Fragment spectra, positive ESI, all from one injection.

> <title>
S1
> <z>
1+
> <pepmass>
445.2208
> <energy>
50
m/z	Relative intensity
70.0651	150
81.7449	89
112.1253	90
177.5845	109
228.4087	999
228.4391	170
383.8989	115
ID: Ion formula probably C21H34KN4O4+. This ion alone may not settle the call. Some main peaks are unassigned, so the spectrum may be mixed. RT 7.6 min.

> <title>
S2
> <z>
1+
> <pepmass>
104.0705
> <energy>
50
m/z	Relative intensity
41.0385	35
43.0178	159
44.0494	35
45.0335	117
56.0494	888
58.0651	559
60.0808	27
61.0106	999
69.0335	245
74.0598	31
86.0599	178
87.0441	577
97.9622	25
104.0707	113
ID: Ion C4H10NO2+, likely [M+H]+ of C4H9NO2; structure open. RT 7.6 min.
Possible structures for C4H9NO2 [M+H]+ (probability): (3-aminooxetan-3-yl)methanol, NC1(CO)COC1 0.11; other 0.89
Peaks: 43.0178 C2H3O+ (C2H7NO lost); 45.0335 C2H5O+ (C2H5NO lost); 56.0494 C3H6N+ (CH4O2 lost); 58.0651 C3H8N+ (CH2O2 lost); 69.0335 C4H5O+ (H2O + NH3 lost); 86.0599 C4H8NO+ (H2O lost); 87.0441 C4H7O2+ (NH3 lost); 104.0707 precursor

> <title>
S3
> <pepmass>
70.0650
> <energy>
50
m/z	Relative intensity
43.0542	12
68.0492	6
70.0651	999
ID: Ion formula C4H8N+; adduct and structure open. May be an in-source fragment. RT 7.6 min.
Peaks: 43.0542 C3H7+ (HCN lost); 70.0651 precursor

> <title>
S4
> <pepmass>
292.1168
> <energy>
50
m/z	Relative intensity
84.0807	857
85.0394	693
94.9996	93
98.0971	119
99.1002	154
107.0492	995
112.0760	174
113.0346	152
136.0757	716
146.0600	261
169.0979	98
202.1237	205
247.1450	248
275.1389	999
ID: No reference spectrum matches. No formula scored well. Mass differences fit C6H10O4 to 146.0600. Fragments with one fitting formula: 136.0757 C8H10NO+, 113.0346 C4H5N2O2+, 112.0760 C6H10NO+, 107.0492 C7H7O+, 85.0394 C3H5N2O+, 84.0807 C5H10N+. Possible markers: 136.0757 (tyrosine immonium), 84.0807 (lysine or pipecolate immonium). RT 7.6 min.

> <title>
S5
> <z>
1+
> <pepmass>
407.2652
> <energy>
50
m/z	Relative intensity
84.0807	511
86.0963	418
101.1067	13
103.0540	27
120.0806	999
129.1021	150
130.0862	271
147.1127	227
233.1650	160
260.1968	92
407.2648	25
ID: [M+H]+ of C21H34N4O4; a weak lead is phenylalanylleucyllysine, CC(C)CC(NC(=O)C(N)Cc1ccccc1)C(=O)NC(CCCCN)C(=O)O or something close to it. Likely class: Polypeptides. RT 7.6 min.
Possible structures for C21H34N4O4 [M+H]+ (probability): phenylalanylleucyllysine, CC(C)CC(NC(=O)C(N)Cc1ccccc1)C(=O)NC(CCCCN)C(=O)O 0.68; FIK, CCC(C)C(NC(=O)C(N)Cc1ccccc1)C(=O)NC(CCCCN)C(=O)O 0.04; other 0.28
Peaks: 84.0807 C5H10N+; 86.0963 C5H12N+; 120.0806 C8H10N+; 129.1021 C6H13N2O+; 130.0862 C6H12NO2+; 147.1127 C6H15N2O2+; 233.1650 C14H21N2O+ (C7H14N2O3 lost); 260.1968 C12H26N3O3+ (C9H9NO lost); 407.2648 precursor

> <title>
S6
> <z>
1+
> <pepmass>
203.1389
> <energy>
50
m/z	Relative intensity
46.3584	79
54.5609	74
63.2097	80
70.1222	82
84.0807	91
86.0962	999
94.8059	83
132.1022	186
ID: Ion C9H19N2O3+, likely [M+H]+ of C9H18N2O3; structure open. RT 7.6 min.
Possible structures for C9H18N2O3 [M+H]+ (probability): Ala-Leu, CC(C)CC(NC(=O)C(C)N)C(=O)O 0.27; Ala-Ile, CCC(C)C(NC(=O)C(C)N)C(=O)O 0.10; other 0.63
Peaks: 84.0807 C5H10N+ (C4H9NO3 lost); 86.0962 C5H12N+ (C4H7NO3 lost); 132.1022 C6H14NO2+ (C3H5NO lost)

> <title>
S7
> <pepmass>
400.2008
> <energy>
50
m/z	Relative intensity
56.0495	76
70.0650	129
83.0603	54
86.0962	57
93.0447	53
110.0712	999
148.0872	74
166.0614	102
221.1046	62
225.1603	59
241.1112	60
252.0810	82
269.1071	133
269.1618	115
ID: [M+H]+ of C17H29N5O4S; a weak lead is CSCCC(N)C(=O)NC(Cc1cnc[nH]1)C(=O)NC(CC(C)C)C(=O)O or something close to it. RT 7.6 min.
Possible structures for C17H29N5O4S [M+H]+ (probability): CCC(C)C(NC(=O)C(Cc1cnc[nH]1)NC(=O)C(N)CCSC)C(=O)O 0.07; CSCCC(N)C(=O)NC(Cc1cnc[nH]1)C(=O)NC(CC(C)C)C(=O)O 0.06; other 0.87
Peaks: 56.0495 C3H6N+; 70.0650 C4H8N+; 83.0603 C4H7N2+; 86.0962 C5H12N+; 93.0447 C5H5N2+; 110.0712 C5H8N3+; 148.0872 C8H10N3+; 166.0614 C7H8N3O2+; 225.1603 C12H21N2O2+ (C5H9N3O2S lost); 241.1112 C10H17N4OS+ (C7H13NO3 lost); 269.1071 C11H17N4O2S+ (C6H13NO2 lost); 269.1618 C14H23NO4+•

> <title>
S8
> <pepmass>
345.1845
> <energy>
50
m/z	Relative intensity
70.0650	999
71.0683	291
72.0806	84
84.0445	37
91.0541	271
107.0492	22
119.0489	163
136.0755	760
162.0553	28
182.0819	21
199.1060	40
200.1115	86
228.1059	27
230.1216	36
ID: Ion C15H26N3O6+, likely [M+H]+ of C15H25N3O6; structure open. What was isolated is the M+1 isotope of that ion. RT 7.6 min.

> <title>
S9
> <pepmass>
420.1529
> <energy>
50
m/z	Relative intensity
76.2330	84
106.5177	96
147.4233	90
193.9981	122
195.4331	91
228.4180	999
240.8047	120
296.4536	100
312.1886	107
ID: Ion formula C18H27KN3O6+; adduct and structure open. This ion alone may not settle the call. Some main peaks are unassigned, so the spectrum may be mixed. RT 7.6 min.

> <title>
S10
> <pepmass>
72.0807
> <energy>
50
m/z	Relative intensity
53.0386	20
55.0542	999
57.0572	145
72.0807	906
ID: Ion formula C4H10N+; adduct and structure open. May be an in-source fragment. RT 7.6 min.
Peaks: 55.0542 C4H7+ (NH3 lost); 72.0807 precursor

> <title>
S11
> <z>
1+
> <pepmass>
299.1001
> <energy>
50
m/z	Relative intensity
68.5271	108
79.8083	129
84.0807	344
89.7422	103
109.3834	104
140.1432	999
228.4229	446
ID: [M+K]+ of C11H20N2O5; a weak lead is Isoleucylglutamate, CCC(C)C(N)C(=O)NC(CCC(=O)O)C(=O)O or something close to it. Likely class: Carboxylic acids and derivatives. This ion alone may not settle the call. RT 7.6 min.
Peaks: 84.0807 C5H10N+; 140.1432 C9H18N+ (C2H2KNO5 lost)

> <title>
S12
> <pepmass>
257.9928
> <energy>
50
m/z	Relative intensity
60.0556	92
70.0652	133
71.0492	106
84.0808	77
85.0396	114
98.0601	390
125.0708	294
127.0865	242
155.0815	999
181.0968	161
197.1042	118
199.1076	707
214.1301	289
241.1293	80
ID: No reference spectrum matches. No formula scored well. The spectrum may be mixed. RT 7.6 min.

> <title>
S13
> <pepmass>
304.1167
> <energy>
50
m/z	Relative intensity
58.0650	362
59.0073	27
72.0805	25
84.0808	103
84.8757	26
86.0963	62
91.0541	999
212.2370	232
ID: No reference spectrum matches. Ranked ion formulas (unconfirmed): C16H18NO5+ 0.43. Fragments with one fitting formula: 91.0541 C7H7+, 86.0963 C5H12N+, 84.0808 C5H10N+, 58.0650 C3H8N+. Possible markers: 91.0541 (benzyl or tropylium). The spectrum may be mixed. RT 7.7 min.

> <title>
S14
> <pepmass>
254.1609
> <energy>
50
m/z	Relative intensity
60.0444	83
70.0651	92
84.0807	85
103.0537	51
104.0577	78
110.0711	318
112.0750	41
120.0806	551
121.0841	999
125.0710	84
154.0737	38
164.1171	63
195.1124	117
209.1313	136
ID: Ion formula probably C11H20N5O2+. This spectrum alone may not be enough to confirm it. The spectrum may be mixed. RT 7.7 min.
Possible structures for C11H19N5O2 [M+H]+ (probability): Verpacamide A, NC(N)=NCCCC1NC(=O)C2CCCN2C1=O 0.47; other 0.53
Peaks: 60.0444 C2H6NO+ (C9H14N4O lost); 70.0651 C4H8N+ (C7H12N4O2 lost); 84.0807 C5H10N+ (C6H10N4O2 lost); 103.0537 C8H7+ (C3H13N5O2 lost); 110.0711 C5H8N3+ (C6H12N2O2 lost); 120.0806 C8H10N+ (C3H10N4O2 lost); 125.0710 C6H9N2O+ (C5H11N3O lost); 164.1171 C9H14N3+ (C2H6N2O2 lost); 195.1124 C10H15N2O2+ (CH5N3 lost)

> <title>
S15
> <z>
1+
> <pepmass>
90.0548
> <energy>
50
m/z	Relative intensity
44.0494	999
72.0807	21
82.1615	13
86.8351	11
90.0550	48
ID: [M+H]+ of C3H7NO2; best candidate, uncertain: Alanine, CC(N)C(=O)O. RT 7.6 min.
Possible structures for C3H7NO2 [M+H]+ (probability): Alanine, CC(N)C(=O)O 0.51; Sarcosine, CNCC(=O)O 0.13; other 0.36
Peaks: 44.0494 C2H6N+ (CH2O2 lost); 90.0550 precursor

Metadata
Sample origin: Escherichia coli
Acquired on: Thermo Orbitrap Exploris 240
Dose: 4x MIC
Strain: clinical isolate
Material: culture supernatant
Time: 0 h
Project: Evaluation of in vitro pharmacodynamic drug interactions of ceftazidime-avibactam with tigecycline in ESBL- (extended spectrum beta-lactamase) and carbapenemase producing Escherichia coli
